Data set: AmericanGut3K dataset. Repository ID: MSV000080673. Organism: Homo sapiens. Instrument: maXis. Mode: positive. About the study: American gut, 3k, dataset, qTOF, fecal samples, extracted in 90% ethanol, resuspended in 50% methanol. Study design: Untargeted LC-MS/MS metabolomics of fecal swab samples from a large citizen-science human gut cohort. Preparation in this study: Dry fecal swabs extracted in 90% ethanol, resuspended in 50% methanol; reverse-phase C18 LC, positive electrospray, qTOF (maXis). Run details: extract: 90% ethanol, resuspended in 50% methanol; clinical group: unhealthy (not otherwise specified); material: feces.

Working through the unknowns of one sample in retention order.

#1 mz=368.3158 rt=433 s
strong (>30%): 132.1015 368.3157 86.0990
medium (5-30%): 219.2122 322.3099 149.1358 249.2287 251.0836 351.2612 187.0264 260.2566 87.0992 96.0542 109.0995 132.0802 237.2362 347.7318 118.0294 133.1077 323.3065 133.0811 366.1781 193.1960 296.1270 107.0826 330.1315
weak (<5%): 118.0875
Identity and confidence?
Ion C22H42NO3+, likely [M+H]+ of C22H41NO3; structure open. Class: Carboxylic acids and derivatives.
Assigned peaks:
- 132.0802 C9H10N+
- 132.1015 C6H14NO2+
- 260.2566 C15H34NO2+
- 322.3099 C21H40NO+ (loss of CH2O2)
- 368.3157 precursor

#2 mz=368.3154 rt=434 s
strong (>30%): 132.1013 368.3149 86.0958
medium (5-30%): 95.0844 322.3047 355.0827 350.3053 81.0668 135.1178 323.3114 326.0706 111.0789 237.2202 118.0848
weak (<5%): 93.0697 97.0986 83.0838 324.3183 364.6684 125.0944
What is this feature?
Ion C22H42NO3+, likely [M+H]+ of C22H41NO3; structure open. A better scan would help confirm this.
Assigned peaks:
- 86.0958 C5H12N+
- 93.0697 C7H9+
- 95.0844 C7H11+
- 132.1013 C6H14NO2+
- 237.2202 C16H29O+
- 350.3053 C22H40NO2+ (loss of H2O)
- 368.3149 precursor

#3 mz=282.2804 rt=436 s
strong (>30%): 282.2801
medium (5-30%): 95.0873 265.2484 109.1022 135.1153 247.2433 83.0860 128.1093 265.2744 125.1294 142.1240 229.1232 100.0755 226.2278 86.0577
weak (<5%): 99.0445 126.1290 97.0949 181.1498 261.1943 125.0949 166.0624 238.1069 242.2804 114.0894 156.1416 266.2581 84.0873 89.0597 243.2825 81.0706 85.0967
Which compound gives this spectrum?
Tentative composition C18H36NO+. A better scan would help confirm this.

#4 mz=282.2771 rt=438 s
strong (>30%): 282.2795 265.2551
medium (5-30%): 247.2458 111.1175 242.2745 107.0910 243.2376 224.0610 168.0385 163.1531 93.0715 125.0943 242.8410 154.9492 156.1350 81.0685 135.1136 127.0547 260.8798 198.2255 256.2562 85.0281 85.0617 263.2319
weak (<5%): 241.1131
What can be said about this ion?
The ion is C18H36NO+. A better scan would help confirm this.

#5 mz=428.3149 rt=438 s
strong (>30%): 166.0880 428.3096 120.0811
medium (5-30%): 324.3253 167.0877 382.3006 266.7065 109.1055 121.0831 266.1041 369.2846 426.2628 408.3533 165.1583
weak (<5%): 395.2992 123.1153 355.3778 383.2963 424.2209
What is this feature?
The ion is C27H42NO3+. A better scan would help confirm this.

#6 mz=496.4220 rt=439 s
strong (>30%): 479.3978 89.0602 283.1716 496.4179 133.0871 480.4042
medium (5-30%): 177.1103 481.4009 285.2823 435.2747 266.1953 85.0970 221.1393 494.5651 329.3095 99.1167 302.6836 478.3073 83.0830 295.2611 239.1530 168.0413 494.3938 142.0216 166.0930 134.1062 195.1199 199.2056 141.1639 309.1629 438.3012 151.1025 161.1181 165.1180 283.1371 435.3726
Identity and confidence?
Tentative composition C26H58NO7+. A better scan would help confirm this.

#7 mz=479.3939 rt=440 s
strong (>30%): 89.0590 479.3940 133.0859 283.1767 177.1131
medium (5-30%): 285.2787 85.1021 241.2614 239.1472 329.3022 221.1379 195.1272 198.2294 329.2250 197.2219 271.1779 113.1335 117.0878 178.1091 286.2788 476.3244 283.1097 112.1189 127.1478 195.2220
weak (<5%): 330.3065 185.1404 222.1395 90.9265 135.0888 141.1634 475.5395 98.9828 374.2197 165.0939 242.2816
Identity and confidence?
Ion C26H55O7+, likely [M+H]+ of C26H54O7; structure open. A better scan would help confirm this.
Assigned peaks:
- 127.1478 C9H19+
- 141.1634 C10H21+
- 239.1472 C10H23O6+
- 285.2787 C18H37O2+
- 329.3022 C20H41O3+
- 479.3940 precursor
Chance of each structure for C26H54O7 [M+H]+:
- 3,6,9,12,15,18-Hexaoxadotriacontan-1-ol, CCCCCCCCCCCCCCOCCOCCOCCOCCOCCOCCO 31%
- CCCCCCCCCCCCCCC(O)COCCOCCOCCOCCOCCO 5%
- CCCCCCCCCCOCCOCCOCCOCCOCCOCCCCCCO 4%
- CCCCCCCCCCCCCCOCOCCCOCCOCCOCCOCCO 4%
- something else 56%

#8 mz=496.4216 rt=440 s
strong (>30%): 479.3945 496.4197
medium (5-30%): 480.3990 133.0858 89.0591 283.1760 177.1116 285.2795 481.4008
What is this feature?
[M+NH4]+ of C26H54O7; a weak lead is 3,6,9,12,15,18-Hexaoxadotriacontan-1-ol, CCCCCCCCCCCCCCOCCOCCOCCOCCOCCOCCO or something close to it. Class: Organooxygen compounds.
Assigned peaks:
- 283.1760 C12H27O7+
- 479.3945 C26H55O7+ (loss of NH3)
- 496.4197 precursor
Chance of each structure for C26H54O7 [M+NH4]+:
- 3,6,9,12,15,18-Hexaoxadotriacontan-1-ol, CCCCCCCCCCCCCCOCCOCCOCCOCCOCCOCCO 67%
- something else 33%

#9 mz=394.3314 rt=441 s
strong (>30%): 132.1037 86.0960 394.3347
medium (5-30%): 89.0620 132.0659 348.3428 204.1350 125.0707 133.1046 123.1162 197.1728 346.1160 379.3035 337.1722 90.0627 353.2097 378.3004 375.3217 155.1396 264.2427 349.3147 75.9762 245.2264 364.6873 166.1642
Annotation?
The ion is C24H44NO3+.

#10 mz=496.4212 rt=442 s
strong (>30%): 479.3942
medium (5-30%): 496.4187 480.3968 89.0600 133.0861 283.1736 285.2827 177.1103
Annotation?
[M+NH4]+ of C26H54O7; a weak lead is 3,6,9,12,15,18-Hexaoxadotriacontan-1-ol, CCCCCCCCCCCCCCOCCOCCOCCOCCOCCOCCO or something close to it. Class: Organooxygen compounds.
Assigned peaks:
- 283.1736 C12H27O7+
- 479.3942 C26H55O7+ (loss of NH3)
- 496.4187 precursor
Chance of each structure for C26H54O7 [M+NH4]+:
- 3,6,9,12,15,18-Hexaoxadotriacontan-1-ol, CCCCCCCCCCCCCCOCCOCCOCCOCCOCCOCCO 66%
- something else 34%

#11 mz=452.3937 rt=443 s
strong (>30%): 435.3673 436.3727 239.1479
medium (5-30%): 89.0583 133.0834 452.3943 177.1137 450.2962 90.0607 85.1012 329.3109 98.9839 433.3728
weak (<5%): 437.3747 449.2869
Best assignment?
Ion C24H54NO6+, likely [M+NH4]+ of C24H50O6; structure open. Class: Organooxygen compounds. A better scan would help confirm this.
Assigned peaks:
- 85.1012 C6H13+
- 239.1479 C10H23O6+
- 435.3673 C24H51O6+ (loss of NH3)
- 452.3943 precursor
Chance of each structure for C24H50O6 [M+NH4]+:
- CCCCCCCCCCCCCCOCCOCCOCCOCCOCCO 47%
- something else 53%

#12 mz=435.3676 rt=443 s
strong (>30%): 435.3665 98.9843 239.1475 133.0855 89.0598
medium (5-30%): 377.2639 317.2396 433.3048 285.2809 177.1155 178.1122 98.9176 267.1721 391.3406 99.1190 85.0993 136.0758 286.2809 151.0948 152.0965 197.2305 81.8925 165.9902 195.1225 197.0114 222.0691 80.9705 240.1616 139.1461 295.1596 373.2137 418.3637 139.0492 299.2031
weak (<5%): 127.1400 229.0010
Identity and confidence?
Ion C24H51O6+, likely [M+H]+ of C24H50O6; structure open. A better scan would help confirm this.
Assigned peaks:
- 195.1225 C8H19O5+
- 239.1475 C10H23O6+
- 391.3406 C22H47O5+ (loss of C2H4O)
- 435.3665 precursor
Chance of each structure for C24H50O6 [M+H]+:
- CCCCCCCCCCCCCCOCCOCCOCCOCCOCCO 32%
- CCCCCCCCOCCOCCOCCOCCOCCOCCCCCC 13%
- CCCCCCCCCCOCCOCCOCCOCCOCCOCCCC 4%
- CCCCCCCOCCOCCOCCOCCOCCOCCCCCCC 3%
- something else 48%

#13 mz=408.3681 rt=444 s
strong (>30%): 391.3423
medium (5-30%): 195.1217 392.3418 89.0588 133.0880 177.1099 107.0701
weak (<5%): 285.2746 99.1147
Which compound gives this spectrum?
[M+NH4]+ of C22H46O5; a weak lead is 2-[2-[2-(2-tetradecoxyethoxy)ethoxy]ethoxy]ethanol, CCCCCCCCCCCCCCOCCOCCOCCOCCO or something close to it. Class: Organooxygen compounds.
Assigned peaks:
- 107.0701 C4H11O3+
- 195.1217 C8H19O5+
- 391.3423 C22H47O5+ (loss of NH3)
Chance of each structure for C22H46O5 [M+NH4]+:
- 2-[2-[2-(2-tetradecoxyethoxy)ethoxy]ethoxy]ethanol, CCCCCCCCCCCCCCOCCOCCOCCOCCO 60%
- something else 40%

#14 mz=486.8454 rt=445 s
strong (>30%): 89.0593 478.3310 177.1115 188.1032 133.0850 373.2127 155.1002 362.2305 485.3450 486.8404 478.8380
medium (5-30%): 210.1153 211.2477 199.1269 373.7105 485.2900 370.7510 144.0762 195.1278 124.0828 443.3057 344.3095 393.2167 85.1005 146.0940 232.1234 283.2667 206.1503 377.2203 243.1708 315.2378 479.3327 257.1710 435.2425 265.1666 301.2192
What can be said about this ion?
Fragments with one fitting formula: 144.0762 C5H10N3O2+, 89.0593 C4H9O2+, 85.1005 C6H13+. Commonly read as 89.0593 (polyethylene glycol unit), though other structures fit.

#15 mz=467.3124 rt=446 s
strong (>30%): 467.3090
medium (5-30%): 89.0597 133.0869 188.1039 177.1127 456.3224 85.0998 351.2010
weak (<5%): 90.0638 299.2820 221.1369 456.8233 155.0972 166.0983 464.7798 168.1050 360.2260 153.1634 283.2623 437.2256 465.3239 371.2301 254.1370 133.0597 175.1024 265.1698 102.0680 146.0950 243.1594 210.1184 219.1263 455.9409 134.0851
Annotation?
Tentative composition C23H48O7P+. A better scan would help confirm this.

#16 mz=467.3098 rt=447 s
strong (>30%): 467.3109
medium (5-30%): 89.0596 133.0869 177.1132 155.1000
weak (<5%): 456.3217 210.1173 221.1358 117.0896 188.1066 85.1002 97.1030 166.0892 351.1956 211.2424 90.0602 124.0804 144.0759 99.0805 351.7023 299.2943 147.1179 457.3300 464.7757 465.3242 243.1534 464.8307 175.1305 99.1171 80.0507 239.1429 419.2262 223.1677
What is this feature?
Tentative composition C23H48O7P+. A better scan would help confirm this.
